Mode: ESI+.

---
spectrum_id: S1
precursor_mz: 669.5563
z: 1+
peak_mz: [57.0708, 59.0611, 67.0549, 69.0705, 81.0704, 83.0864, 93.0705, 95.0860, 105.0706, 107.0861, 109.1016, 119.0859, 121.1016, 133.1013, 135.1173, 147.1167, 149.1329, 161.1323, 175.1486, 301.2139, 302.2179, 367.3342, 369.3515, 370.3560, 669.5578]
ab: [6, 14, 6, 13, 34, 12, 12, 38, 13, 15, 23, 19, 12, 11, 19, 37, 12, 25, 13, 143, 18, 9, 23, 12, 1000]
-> A weak lead: CE 18:3, C45H74O2, [M+Na]+. Eluted at 777 s.

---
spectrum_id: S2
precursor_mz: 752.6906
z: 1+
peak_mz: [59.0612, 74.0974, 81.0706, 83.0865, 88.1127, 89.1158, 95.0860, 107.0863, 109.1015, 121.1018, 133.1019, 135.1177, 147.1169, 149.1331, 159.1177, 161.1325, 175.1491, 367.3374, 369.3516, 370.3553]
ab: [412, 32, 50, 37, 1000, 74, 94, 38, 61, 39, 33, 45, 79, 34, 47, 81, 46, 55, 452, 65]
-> Best ion formula, uncertain: C50H90NO3+. Eluted at 774 s.

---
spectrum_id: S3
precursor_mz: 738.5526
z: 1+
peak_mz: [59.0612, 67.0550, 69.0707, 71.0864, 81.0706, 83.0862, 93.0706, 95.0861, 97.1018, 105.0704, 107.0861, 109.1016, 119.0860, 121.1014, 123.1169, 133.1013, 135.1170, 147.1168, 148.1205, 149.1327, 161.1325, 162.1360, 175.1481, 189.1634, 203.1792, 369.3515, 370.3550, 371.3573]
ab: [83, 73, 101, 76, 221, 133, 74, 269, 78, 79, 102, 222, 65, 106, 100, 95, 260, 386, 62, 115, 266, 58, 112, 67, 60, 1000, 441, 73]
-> Small ions: 161.1325 C12H17+, 149.1327 C11H17+, 147.1168 C11H15+, 135.1170 C10H15+, 109.1016 C8H13+, 95.0861 C7H11+, 83.0862 C6H11+, 81.0706 C6H9+. Eluted at 775 s.

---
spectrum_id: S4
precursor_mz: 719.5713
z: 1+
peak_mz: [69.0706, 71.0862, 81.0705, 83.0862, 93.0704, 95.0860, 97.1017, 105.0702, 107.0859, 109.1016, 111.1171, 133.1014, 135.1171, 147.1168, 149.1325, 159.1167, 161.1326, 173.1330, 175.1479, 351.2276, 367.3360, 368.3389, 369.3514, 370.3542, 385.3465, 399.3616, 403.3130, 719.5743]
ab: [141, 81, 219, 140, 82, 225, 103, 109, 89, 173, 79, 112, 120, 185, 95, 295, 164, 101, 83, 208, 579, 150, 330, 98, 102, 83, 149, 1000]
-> A weak lead: CE 22:6, C49H76O2, [M+Na]+. This ion alone may not settle the call. Eluted at 775 s.

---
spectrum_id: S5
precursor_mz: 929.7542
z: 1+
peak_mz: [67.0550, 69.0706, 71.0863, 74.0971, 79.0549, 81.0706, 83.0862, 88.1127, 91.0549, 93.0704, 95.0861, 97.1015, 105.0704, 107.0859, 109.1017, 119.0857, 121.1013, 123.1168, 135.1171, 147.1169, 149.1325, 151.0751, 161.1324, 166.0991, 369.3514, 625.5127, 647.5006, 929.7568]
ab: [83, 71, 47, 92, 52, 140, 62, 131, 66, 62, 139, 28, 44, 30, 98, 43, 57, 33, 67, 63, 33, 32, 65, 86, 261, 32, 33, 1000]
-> Best ion formula, uncertain: C59H102NaO6+. Eluted at 776 s.

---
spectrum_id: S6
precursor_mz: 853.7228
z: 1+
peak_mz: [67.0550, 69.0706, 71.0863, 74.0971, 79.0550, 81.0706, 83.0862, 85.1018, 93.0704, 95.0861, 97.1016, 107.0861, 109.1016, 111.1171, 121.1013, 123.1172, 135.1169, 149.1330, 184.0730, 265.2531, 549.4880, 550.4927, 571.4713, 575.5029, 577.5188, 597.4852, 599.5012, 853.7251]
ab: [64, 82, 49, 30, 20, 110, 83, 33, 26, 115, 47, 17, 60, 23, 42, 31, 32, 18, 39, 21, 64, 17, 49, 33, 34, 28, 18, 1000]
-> Small ions: 109.1016 C8H13+, 97.1016 C7H13+, 95.0861 C7H11+, 83.0862 C6H11+, 81.0706 C6H9+, 71.0863 C5H11+, 69.0706 C5H9+, 67.0550 C5H7+. Eluted at 778 s.

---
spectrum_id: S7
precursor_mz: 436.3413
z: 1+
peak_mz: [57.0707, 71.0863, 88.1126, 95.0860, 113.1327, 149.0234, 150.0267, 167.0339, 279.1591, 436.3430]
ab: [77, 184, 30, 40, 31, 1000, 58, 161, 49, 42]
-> Likely formula C26H42O4 ([M+NH4]+, ion C26H46NO4+). Eluted at 775 s.
Ranked candidates for C26H42O4 [M+NH4]+: 11% Dinonyl phthalate, CCCCCCCCCOC(=O)c1ccccc1C(=O)OCCCCCCCCC; 5% Octyl decyl phthalate, CCCCCCCCCCOC(=O)c1ccccc1C(=O)OCCCCCCCC; 4% 1-O-heptyl 2-O-undecyl benzene-1,2-dicarboxylate, CCCCCCCCCCCOC(=O)c1ccccc1C(=O)OCCCCCCC; 3% bis(2-ethylheptyl) benzene-1,2-dicarboxylate, CCCCCC(CC)COC(=O)c1ccccc1C(=O)OCC(CC)CCCCC; 77% other

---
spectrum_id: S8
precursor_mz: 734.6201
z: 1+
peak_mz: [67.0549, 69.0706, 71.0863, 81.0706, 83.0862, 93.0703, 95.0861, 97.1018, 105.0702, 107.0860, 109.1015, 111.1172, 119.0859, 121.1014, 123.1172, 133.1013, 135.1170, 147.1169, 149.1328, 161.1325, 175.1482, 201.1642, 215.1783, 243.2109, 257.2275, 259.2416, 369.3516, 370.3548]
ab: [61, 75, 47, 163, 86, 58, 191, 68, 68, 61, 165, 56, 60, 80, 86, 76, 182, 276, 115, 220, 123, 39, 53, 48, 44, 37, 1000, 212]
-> Small ions: 161.1325 C12H17+, 149.1328 C11H17+, 147.1169 C11H15+, 135.1170 C10H15+, 123.1172 C9H15+, 109.1015 C8H13+, 95.0861 C7H11+, 81.0706 C6H9+. Eluted at 776 s.

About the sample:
Species: Homo sapiens
Extract: chloroform/methanol (2:1)
Material: plasma
Data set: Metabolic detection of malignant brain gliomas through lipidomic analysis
Keywords: Malignant brain gliomas, Lipidomics
